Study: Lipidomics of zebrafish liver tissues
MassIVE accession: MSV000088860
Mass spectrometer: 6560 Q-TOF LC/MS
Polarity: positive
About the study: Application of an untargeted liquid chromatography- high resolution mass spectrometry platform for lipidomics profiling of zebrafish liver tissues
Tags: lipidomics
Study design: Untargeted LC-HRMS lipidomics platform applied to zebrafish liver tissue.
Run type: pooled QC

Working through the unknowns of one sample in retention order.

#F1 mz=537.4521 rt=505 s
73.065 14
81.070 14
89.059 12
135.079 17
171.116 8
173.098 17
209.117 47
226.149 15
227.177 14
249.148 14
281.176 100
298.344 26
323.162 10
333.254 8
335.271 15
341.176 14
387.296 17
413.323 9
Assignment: Small ions: 89.059 C4H9O2+, 81.070 C6H9+. No confident formula. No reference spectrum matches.

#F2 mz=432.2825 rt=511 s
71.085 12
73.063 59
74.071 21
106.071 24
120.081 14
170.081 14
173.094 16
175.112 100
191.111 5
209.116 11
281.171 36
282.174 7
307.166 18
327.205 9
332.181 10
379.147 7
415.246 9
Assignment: Small ions: 120.081 C8H10N+, 74.071 C2H8N3+, 71.085 C5H11+. No confident formula. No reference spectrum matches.

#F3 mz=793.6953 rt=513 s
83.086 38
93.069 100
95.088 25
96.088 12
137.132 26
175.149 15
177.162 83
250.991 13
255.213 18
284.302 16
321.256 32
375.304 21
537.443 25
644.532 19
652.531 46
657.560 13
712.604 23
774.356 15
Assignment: Small ions: 137.132 C10H17+, 83.086 C6H11+. No confident formula. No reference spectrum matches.

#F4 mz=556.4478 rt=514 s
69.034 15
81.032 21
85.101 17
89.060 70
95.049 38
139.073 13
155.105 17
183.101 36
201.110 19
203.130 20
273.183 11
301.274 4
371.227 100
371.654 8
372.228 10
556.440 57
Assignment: Tentative composition C28H62NO9+. (p = 0.64).
Peaks:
m/z 556.440 precursor
m/z 371.227 C16H35O9+
m/z 301.274 C18H37O3+
m/z 203.130 C13H17NO+•
m/z 183.101 C10H15O3+
m/z 95.049 C6H7O+
m/z 89.060 C4H9O2+
m/z 85.101 C6H13+
m/z 69.034 C4H5O+
Candidates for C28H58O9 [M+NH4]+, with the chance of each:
Octaethylene glycol monododecyl ether, CCCCCCCCCCCCOCCOCCOCCOCCOCCOCCOCCOCCO (38%)
none of these (62%)

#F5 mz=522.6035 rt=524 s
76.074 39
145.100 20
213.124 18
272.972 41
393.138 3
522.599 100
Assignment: Tentative composition C36H76N+.

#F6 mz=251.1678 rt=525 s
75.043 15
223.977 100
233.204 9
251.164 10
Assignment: Tentative composition C15H23O3+. Possibly formed in the source. Some main peaks are unassigned, so the spectrum may be mixed.

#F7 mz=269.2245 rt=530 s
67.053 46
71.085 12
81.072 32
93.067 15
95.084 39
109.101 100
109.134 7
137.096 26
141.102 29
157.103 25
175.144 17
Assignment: Tentative composition C15H29N2O2+. (p = 0.52).
Peaks:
m/z 175.144 C8H19N2O2+ loss of C7H10
m/z 141.102 C7H13N2O+
m/z 137.096 C9H13O+
m/z 109.101 C8H13+
m/z 71.085 C5H11+
m/z 67.053 C5H7+

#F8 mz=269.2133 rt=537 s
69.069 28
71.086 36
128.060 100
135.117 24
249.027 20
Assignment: Small ions: 135.117 C10H15+, 71.086 C5H11+, 69.069 C5H9+. No confident formula. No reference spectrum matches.

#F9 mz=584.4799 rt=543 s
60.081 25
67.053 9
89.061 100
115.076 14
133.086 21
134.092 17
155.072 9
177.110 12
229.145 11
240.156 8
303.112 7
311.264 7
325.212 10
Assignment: Tentative composition C30H66NO9+. This scan alone may not settle the call. (p = 0.71).
Peaks:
m/z 229.145 C15H19NO+•
m/z 133.086 C6H13O3+
m/z 115.076 C6H11O2+
m/z 89.061 C4H9O2+

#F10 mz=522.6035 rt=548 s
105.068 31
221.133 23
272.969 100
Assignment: Tentative composition C36H76N+.

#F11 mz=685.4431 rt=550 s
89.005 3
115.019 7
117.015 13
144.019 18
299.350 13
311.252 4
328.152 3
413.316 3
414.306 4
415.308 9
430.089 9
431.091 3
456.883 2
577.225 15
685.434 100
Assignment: Composition C42H63NaO4P+; not identified further. This ion alone may not settle the call.

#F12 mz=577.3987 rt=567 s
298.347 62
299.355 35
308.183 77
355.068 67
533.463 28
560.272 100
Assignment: Tentative composition C28H58NaO10+. This ion alone may not settle the call.

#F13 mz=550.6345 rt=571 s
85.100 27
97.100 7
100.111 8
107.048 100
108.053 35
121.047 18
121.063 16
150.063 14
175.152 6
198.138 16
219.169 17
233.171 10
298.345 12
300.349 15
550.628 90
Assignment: Tentative composition C38H80N+. This scan alone may not settle the call. Some main peaks are unassigned, so the spectrum may be mixed.

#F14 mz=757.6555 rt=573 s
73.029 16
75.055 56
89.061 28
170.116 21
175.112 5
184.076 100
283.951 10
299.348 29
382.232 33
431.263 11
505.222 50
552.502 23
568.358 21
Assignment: Small ions: 75.055 C2H7N2O+, 73.029 C3H5O2+. No confident formula. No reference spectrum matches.

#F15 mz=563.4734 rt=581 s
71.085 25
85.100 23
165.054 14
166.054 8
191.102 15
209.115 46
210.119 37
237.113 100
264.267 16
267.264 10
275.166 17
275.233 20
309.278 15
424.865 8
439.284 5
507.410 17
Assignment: Small ions: 85.100 C6H13+, 71.085 C5H11+. No confident formula. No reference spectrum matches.
